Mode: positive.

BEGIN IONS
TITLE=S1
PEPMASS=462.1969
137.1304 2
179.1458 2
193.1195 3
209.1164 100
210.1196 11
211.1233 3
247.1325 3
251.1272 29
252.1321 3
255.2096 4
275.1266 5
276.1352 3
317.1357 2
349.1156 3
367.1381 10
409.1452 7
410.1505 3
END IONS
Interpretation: Ion formula probably C20H32NO11+. Another ion of the same compound would help confirm this. tR 4.7 min.

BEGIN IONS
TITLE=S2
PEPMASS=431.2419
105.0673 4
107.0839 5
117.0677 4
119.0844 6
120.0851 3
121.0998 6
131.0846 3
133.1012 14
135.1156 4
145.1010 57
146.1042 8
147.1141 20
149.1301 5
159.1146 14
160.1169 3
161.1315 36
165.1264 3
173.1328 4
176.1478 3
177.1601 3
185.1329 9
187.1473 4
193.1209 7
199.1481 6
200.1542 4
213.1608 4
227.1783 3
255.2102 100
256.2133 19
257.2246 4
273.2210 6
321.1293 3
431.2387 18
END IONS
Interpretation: Composition C25H35O6+; not identified further. This scan alone may not settle the call. tR 4.8 min.

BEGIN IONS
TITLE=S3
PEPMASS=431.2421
81.0679 4
93.0694 6 C7H9+
105.0674 5
107.0826 5
119.0862 8
121.1006 4 C9H13+
131.0834 7 C10H11+
133.0986 12
134.1022 4
135.1160 7 C10H15+
137.1314 4
145.0995 65 C11H13+
146.1024 8
147.1176 26
159.1161 29 C12H15+
161.1302 39 C12H17+
162.1334 4
173.1352 5
199.1477 8
239.1159 3
255.2089 100 C19H27+
256.2129 28
273.2250 6
431.2418 14 C25H35O6+ (precursor)
END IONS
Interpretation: [M+H-2H2O]+ of C25H38O8; probably Androsterone glucuronide, CC12CCC3C(CCC4CC(OC5OC(C(=O)O)C(O)C(O)C5O)CCC43C)C1CCC2=O or a near isomer. Class: Steroids and steroid derivatives. Confidence 0.81. tR 4.8 min.
Candidates for C25H38O8 [M+H-2H2O]+, with the chance of each: Androsterone glucuronide, CC12CCC3C(CCC4CC(OC5OC(C(=O)O)C(O)C(O)C5O)CCC43C)C1CCC2=O (81%) | 5alpha-dihydrotestosterone 17-O-(beta-glucuronate), CC12CCC(=O)CC1CCC1C2CCC2(C)C(OC3OC(C(=O)O)C(O)C(O)C3O)CCC12 (6%) | something else (13%)

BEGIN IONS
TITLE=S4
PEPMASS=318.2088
57.9869 3
67.0536 4
69.0650 2
77.0047 100 C2H5OS+
79.0020 3
81.0681 13 C6H9+
83.0906 4
85.0271 3
93.0674 4
94.0306 13 C2H8NOS+
95.0842 14 C7H11+
107.0854 5 C8H11+
109.0999 13 C8H13+
119.0850 3
120.0857 3
121.0976 6
123.1154 8 C9H15+
131.0871 2
136.9573 3
143.0384 3
147.1177 3
159.1159 2
163.1454 7
165.1612 4
181.1561 6 C12H21O+
189.1644 3
202.1071 2
210.1325 3
211.1290 9
END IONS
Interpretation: Ion C16H32NO3S+, likely [M+H]+ of C16H31NO3S; structure open. Confidence 0.75. tR 4.8 min.

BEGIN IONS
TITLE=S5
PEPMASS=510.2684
85.0259 8
95.0119 9 C5H3O2+
95.0476 6 C6H7O+
95.0838 8 C7H11+
113.0202 9
121.0974 6
131.0317 17 C5H7O4+
141.0169 100 C6H5O4+
142.0209 6
147.0790 8 C10H11O+
147.1176 22
159.0269 20 C6H7O5+
165.1247 11 C11H17O+
177.0409 10 C9H7NO3+•
187.1494 5
199.0219 6 C8H7O6+
217.0300 8
263.1808 7
281.1898 25
282.1906 9
282.2296 5
299.2002 84
300.2047 30
317.2104 5
END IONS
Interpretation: Ion C26H40NO9+, likely [M+NH4]+ of C26H36O9; structure open. Confidence 0.73. tR 4.9 min.

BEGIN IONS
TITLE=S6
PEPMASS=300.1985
67.0523 11
77.0361 7
79.0531 57 C6H7+
81.0694 30 C6H9+
91.0538 18 C7H7+
92.0565 8
93.0689 100 C7H9+
94.0732 9
95.0475 11 C6H7O+
95.0844 24 C7H11+
97.0643 24 C6H9O+
105.0445 14
105.0676 25
107.0846 85 C8H11+
108.0900 8
109.0994 6 C8H13+
117.0671 7
119.0868 10 C6H15S+
121.0621 22
121.1001 61 C9H13+
122.1010 8
123.0802 7 C8H11O+
123.1152 14 C9H15+
131.0804 5
135.0780 16
135.1153 17 C10H15+
139.0730 6 C8H11O2+
145.1000 12 C11H13+
147.1167 6
153.0895 14 C9H13O2+
161.1319 22
163.1468 96 C12H19+
164.1465 8
283.1729 6
END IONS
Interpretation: Ion formula probably C16H30NO2S+. Confidence 0.65. tR 5.1 min.

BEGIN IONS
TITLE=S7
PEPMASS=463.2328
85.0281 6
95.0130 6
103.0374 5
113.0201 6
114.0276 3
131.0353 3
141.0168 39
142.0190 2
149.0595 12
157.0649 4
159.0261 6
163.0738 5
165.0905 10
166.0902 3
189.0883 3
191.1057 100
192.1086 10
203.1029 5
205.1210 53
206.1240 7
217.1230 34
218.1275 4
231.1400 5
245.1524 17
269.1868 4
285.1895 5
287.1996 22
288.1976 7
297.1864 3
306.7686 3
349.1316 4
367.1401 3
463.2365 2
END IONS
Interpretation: Neutral losses: C6H8O6 to 287.1996. Small ions: 85.0281 C4H5O2+. tR 5.4 min.

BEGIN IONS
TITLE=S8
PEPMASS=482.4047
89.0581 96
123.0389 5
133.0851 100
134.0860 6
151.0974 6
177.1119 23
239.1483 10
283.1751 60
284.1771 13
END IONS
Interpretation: Ion C25H56NO7+, likely [M+NH4]+ of C25H52O7; structure open. Class: Organooxygen compounds. Confidence 0.88. tR 7.5 min.
Candidates for C25H52O7 [M+NH4]+, with the chance of each: CCCCCCCCCCCCCOCCOCCOCCOCCOCCOCCO (27%) | CCCCCCCCCCCC(C)OCCOCCOCCOCCOCCOCCO (in silico) (8%) | something else (65%)

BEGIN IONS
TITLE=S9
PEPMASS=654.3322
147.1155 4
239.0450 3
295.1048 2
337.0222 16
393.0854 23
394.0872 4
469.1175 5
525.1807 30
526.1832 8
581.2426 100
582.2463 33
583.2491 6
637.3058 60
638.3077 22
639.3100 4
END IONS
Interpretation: Ranked ion formulas (unconfirmed): C36H46F2N3O6+ (88% of fragment height). tR 8.1 min.

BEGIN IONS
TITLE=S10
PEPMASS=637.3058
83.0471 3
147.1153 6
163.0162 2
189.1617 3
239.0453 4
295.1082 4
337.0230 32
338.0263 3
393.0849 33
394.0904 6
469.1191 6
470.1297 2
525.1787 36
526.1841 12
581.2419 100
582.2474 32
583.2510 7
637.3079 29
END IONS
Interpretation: Ion formula probably C33H51O8P2+. tR 8.1 min.

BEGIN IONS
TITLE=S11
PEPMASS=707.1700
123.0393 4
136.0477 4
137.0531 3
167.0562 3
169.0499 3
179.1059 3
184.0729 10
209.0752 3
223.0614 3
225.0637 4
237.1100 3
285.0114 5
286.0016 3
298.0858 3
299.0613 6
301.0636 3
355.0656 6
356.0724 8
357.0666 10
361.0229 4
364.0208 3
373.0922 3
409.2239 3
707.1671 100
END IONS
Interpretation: Likely siloxane background ion. This scan alone may not settle the call. Confidence 0.93. tR 9.3 min.

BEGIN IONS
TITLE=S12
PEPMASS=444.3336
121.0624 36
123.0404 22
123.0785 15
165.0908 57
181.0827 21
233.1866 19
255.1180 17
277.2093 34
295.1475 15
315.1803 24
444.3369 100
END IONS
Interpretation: Composition C24H46NO6+; not identified further. This scan alone may not settle the call. tR 9.9 min.

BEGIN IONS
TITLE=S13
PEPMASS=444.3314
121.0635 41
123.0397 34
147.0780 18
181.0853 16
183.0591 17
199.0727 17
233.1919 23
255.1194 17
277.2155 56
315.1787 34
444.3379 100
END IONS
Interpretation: Composition C24H46NO6+; not identified further. This scan alone may not settle the call. tR 10.5 min.

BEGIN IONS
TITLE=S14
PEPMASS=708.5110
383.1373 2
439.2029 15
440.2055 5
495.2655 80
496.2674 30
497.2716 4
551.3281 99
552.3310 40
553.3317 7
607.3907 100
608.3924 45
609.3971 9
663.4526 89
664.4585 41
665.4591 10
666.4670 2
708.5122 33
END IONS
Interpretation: Ranked ion formulas (unconfirmed): C51H66NO+ (77% of fragment height). tR 10.9 min.

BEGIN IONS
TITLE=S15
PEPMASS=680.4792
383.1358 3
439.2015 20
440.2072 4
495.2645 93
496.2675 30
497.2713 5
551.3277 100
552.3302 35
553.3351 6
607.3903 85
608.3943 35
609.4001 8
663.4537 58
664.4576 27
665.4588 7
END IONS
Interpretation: Ion formula probably C42H67NO4P+. tR 10.9 min.

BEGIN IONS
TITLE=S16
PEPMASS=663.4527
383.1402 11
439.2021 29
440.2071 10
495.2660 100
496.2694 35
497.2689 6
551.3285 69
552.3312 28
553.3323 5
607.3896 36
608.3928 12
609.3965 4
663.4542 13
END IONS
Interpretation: Ion formula probably C42H64O4P+. Another ion of the same compound would help confirm this. tR 10.9 min.

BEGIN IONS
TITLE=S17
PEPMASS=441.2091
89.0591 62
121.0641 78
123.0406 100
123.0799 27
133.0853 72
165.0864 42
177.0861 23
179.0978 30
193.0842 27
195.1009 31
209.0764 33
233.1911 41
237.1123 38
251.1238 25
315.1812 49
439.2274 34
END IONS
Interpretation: Small ions: 133.0853 C6H13O3+, 123.0799 C8H11O+, 121.0641 C8H9O+, 89.0591 C4H9O2+. Commonly read as 133.0853 (polyethylene glycol unit), 89.0591 (polyethylene glycol unit), though other structures fit. tR 11.0 min.

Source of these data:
Organism: Homo sapiens
Acquired on: maXis
Study design: Human urine from 10 individuals was aliquoted in biological triplicates and stored under five different conditions. The study compares how storage method affects the urine metabolome.
Sample: treatment: flash freeze; material: urine
Data set: Urine Storage Study 5.16.22
MassIVE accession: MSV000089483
